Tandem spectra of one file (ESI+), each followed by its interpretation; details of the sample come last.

MsmsSpectrum(spectrumId=1, precursor=372.3082, precursorCharge="1+", mz_values=[286.008, 283.261, 196.038, 195.035, 116.967], intensity_values=[44, 1000, 136, 120, 46], assignment=["", "C18H35O2+", "", "", ""])
Assignment: Best ion formula, uncertain: C21H42NO4+. This scan alone may not settle the call. Eluted at 21.6 min.

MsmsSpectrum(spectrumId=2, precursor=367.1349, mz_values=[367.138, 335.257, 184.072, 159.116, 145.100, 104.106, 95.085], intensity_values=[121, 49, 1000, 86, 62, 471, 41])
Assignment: Possibly a dimer of the ion at 184.072. Fragments with one fitting formula: 159.116 C12H15+, 145.100 C11H13+, 104.106 C5H14NO+. Eluted at 23.4 min.

MsmsSpectrum(spectrumId=3, precursor=401.2636, precursorCharge="1+", mz_values=[401.264, 342.270, 341.267, 254.891, 239.236, 149.890, 144.101], intensity_values=[1000, 31, 48, 5, 11, 5, 9], assignment=["C23H38NaO4+ (precursor)", "", "C20H37O4+", "", "C16H31O+", "", ""])
Assignment: Tentatively the lipid MG 20:4 (C23H38O4, [M+Na]+). This ion alone may not settle the call. Eluted at 21.1 min.

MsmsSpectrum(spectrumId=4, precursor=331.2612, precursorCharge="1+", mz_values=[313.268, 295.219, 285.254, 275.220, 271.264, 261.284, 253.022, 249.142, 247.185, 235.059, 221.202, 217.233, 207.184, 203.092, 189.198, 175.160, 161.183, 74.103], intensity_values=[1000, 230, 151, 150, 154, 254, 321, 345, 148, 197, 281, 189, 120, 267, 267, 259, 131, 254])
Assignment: The ion is C22H35O2+. This scan alone may not settle the call. Some main peaks are unassigned, so the spectrum may be mixed. Eluted at 22.0 min.

MsmsSpectrum(spectrumId=5, precursor=355.2824, precursorCharge="1+", mz_values=[355.281, 337.272, 296.293, 286.009, 285.008, 263.235, 245.225, 163.146, 149.131, 147.116, 135.116, 123.117, 121.100, 109.101, 104.078, 103.075, 97.101, 95.085], intensity_values=[143, 124, 82, 84, 1000, 318, 219, 72, 71, 54, 72, 64, 79, 111, 158, 468, 68, 112], assignment=["C21H39O4+ (precursor)", "C21H37O3+", "", "", "", "C18H31O+", "C18H29+", "C12H19+", "C11H17+", "C11H15+", "C10H15+", "C9H15+", "C9H13+", "C8H13+", "", "C5H11O2+", "C7H13+", "C7H11+"])
Assignment: Best ion formula, uncertain: C21H39O4+. Eluted at 22.2 min.

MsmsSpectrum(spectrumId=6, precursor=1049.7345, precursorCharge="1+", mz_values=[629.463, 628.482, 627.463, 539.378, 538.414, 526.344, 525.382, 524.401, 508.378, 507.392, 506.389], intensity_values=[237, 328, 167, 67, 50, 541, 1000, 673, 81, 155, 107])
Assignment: Best ion formula, uncertain: C52H109N2O14P2+. The selected precursor is its M+2 isotope peak. Eluted at 23.3 min.

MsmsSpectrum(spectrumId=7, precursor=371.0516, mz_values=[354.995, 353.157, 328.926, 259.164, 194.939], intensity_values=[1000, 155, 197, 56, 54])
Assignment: Likely metal adduct ion. This scan alone may not settle the call. Eluted at 21.6 min.

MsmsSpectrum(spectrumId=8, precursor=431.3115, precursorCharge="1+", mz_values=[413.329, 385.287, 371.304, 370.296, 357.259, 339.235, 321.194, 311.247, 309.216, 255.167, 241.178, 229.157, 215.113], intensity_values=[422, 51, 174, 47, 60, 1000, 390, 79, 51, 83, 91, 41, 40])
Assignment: Best ion formula, uncertain: C27H43O4+. Some main peaks are unassigned, so the spectrum may be mixed. Eluted at 23.5 min.

MsmsSpectrum(spectrumId=9, precursor=387.2865, precursorCharge="1+", mz_values=[387.287, 313.250, 295.240, 215.178, 201.162, 187.147, 173.131, 159.116, 145.100, 133.100, 131.085, 121.100, 119.085, 107.085, 105.069, 95.085, 93.069, 91.054], intensity_values=[1000, 230, 108, 61, 60, 57, 69, 77, 73, 66, 75, 51, 61, 49, 70, 64, 61, 49], assignment=["C25H39O3+ (precursor)", "C22H33O+", "C22H31+", "C16H23+", "C15H21+", "C14H19+", "C13H17+", "C12H15+", "C11H13+", "C10H13+", "C10H11+", "C9H13+", "C9H11+", "C8H11+", "C8H9+", "C7H11+", "C7H9+", "C7H7+"])
Assignment: Tentatively the lipid MG 22:5 (C25H40O4, [M+H-H2O]+). Eluted at 21.7 min.

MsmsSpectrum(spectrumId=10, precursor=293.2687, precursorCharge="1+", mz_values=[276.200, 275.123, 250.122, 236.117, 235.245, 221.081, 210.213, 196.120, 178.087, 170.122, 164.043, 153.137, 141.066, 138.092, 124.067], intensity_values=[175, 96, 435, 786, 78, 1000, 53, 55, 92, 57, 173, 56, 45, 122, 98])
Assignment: The ion is C17H33N4+. This scan alone may not settle the call. Some main peaks are unassigned, so the spectrum may be mixed. Eluted at 23.2 min.

MsmsSpectrum(spectrumId=11, precursor=379.2813, precursorCharge="1+", mz_values=[379.283, 319.192, 305.246, 287.235, 269.225, 259.240, 245.225, 203.178, 203.142, 189.163, 185.131, 177.163, 175.147, 171.116, 161.132, 133.100, 121.101, 119.085], intensity_values=[542, 206, 77, 1000, 447, 188, 149, 330, 76, 172, 94, 64, 125, 89, 72, 84, 102, 75], assignment=["C23H39O4+ (precursor)", "", "C20H33O2+", "C20H31O+", "C20H29+", "C19H31+", "C18H29+", "C15H23+", "C14H19O+", "C14H21+", "C14H17+", "C13H21+", "C13H19+", "C13H15+", "C12H17+", "C10H13+", "C9H13+", "C9H11+"])
Assignment: Ion C23H39O4+, likely [M+H]+ of C23H38O4; structure open. Class: Glycerolipids. Eluted at 21.8 min.

MsmsSpectrum(spectrumId=12, precursor=353.2661, mz_values=[353.266, 279.230, 261.220, 243.209, 165.126, 163.147, 149.132, 147.116, 137.132, 135.116, 125.095, 123.116, 121.100, 109.101, 107.085, 99.080, 97.101, 95.085], intensity_values=[1000, 446, 327, 125, 78, 119, 88, 182, 95, 145, 60, 94, 86, 163, 65, 106, 51, 181], assignment=["C21H37O4+ (precursor)", "C18H31O2+", "C18H29O+", "C18H27+", "C11H17O+", "C12H19+", "C11H17+", "C11H15+", "C10H17+", "C10H15+", "C8H13O+", "C9H15+", "C9H13+", "C8H13+", "C8H11+", "C6H11O+", "C7H13+", "C7H11+"])
Assignment: Ion C21H37O4+, likely [M+H-H2O]+ of C21H38O5; structure open. Eluted at 21.5 min.

MsmsSpectrum(spectrumId=13, precursor=487.2755, precursorCharge="1+", mz_values=[487.275, 469.433, 444.364, 443.250, 363.350, 342.302, 341.235, 146.896], intensity_values=[1000, 17, 13, 72, 39, 38, 235, 204], assignment=["C23H45NaO7P+ (precursor)", "", "", "C21H41NaO6P+", "", "", "", ""])
Assignment: Ion C23H45NaO7P+, likely [M+Na]+ of C23H45O7P; structure open. Class: Glycerophospholipids. This scan alone may not settle the call. Eluted at 23.7 min.
Chance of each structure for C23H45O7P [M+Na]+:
CCCCCCCCCCCCCCCCCC(=O)OCC(O)COP1(=O)OCCO1 (in silico) 0.15
something else 0.85

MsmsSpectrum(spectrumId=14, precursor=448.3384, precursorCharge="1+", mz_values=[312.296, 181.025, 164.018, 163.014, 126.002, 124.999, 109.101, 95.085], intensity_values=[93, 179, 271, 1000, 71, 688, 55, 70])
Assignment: Best ion formula, uncertain: C27H46NO4+. This scan alone may not settle the call. Some main peaks are unassigned, so the spectrum may be mixed. Eluted at 23.6 min.

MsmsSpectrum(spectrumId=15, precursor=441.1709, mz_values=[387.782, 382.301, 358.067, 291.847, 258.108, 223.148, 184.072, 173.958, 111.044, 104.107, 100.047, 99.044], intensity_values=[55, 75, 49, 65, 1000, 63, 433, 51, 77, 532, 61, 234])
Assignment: Fragments with one fitting formula: 111.044 C6H7O2+, 104.107 C5H14NO+, 99.044 C5H7O2+. Tentative formulas, best first: C15H30N4O9P+ 0.08. Eluted at 23.3 min.

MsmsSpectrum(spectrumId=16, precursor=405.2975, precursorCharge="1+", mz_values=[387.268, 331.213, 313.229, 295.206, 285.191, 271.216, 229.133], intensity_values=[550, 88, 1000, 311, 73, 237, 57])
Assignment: The ion is C25H41O4+. This scan alone may not settle the call. Some main peaks are unassigned, so the spectrum may be mixed. Eluted at 23.0 min.

MsmsSpectrum(spectrumId=17, precursor=482.3567, precursorCharge="1+", mz_values=[482.357, 184.072, 104.107], intensity_values=[366, 182, 1000], assignment=["C24H53NO6P+ (precursor)", "C5H15NO4P+", "C5H14NO+"])
Assignment: Probably LPC O-16:0, C24H52NO6P, as [M+H]+. Eluted at 21.7 min.

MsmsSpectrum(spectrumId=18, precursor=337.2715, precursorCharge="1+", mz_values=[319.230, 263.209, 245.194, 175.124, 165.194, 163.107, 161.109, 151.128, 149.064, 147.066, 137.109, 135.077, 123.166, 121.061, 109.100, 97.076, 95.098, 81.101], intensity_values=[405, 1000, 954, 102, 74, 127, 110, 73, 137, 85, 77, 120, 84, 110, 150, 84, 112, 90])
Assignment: The ion is C21H37O3+. This scan alone may not settle the call. Some main peaks are unassigned, so the spectrum may be mixed. Eluted at 21.1 min.

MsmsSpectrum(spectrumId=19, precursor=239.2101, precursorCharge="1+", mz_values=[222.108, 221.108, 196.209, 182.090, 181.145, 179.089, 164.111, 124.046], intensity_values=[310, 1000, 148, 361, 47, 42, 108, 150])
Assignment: The ion is C14H27N2O+. This scan alone may not settle the call. Some main peaks are unassigned, so the spectrum may be mixed. Eluted at 23.1 min.

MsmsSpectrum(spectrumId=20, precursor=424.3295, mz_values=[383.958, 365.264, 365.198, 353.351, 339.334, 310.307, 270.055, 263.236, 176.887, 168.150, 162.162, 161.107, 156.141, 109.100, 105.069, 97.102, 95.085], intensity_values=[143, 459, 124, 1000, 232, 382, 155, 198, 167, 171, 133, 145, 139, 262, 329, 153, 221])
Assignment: Fragments with one fitting formula: 109.100 C8H13+, 105.069 C8H9+, 95.085 C7H11+. Eluted at 22.0 min.

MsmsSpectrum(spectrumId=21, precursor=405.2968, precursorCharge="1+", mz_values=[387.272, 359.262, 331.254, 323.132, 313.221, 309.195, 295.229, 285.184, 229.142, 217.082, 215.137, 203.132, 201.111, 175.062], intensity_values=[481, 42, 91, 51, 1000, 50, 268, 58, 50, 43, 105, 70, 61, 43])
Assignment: The ion is C25H41O4+. This scan alone may not settle the call. Some main peaks are unassigned, so the spectrum may be mixed. Eluted at 21.6 min.

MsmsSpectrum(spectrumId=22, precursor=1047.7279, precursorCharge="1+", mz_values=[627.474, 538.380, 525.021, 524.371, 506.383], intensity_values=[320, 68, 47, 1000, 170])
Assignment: The ion is C52H109N2O14P2+. Some main peaks are unassigned, so the spectrum may be mixed. Eluted at 23.2 min.

MsmsSpectrum(spectrumId=23, precursor=355.2820, precursorCharge="1+", mz_values=[355.282, 337.272, 285.008, 263.235, 245.225, 175.147, 163.147, 161.132, 149.131, 137.132, 135.116, 133.100, 123.116, 121.101, 109.101, 103.075, 97.101, 95.085], intensity_values=[305, 318, 1000, 589, 476, 108, 163, 121, 143, 103, 151, 102, 195, 175, 255, 225, 151, 271], assignment=["C21H39O4+ (precursor)", "C21H37O3+", "", "C18H31O+", "C18H29+", "C13H19+", "C12H19+", "C12H17+", "C11H17+", "C10H17+", "C10H15+", "C10H13+", "C9H15+", "C9H13+", "C8H13+", "C5H11O2+", "C7H13+", "C7H11+"])
Assignment: Best ion formula, uncertain: C21H39O4+. Eluted at 21.1 min.

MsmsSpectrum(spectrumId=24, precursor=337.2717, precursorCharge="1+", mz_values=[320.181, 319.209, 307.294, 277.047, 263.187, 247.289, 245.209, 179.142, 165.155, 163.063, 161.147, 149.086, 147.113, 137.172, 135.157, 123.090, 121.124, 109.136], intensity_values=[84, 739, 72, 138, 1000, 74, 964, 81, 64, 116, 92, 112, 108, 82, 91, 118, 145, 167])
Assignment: The ion is C21H37O3+. This scan alone may not settle the call. Some main peaks are unassigned, so the spectrum may be mixed. Eluted at 22.2 min.

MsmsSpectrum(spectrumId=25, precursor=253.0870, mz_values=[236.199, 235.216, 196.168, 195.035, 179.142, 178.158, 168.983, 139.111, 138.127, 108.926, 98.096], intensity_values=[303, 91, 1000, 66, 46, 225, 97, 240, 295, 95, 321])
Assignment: Not annotated. Eluted at 21.6 min.

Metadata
Organism or sample type: Mus musculus
Sample: material: lung; strain: C57BL/6J; method: LC-MS/MS lipidomics, HSS T3 column, Velos Orbitrap, positive mode
Dataset: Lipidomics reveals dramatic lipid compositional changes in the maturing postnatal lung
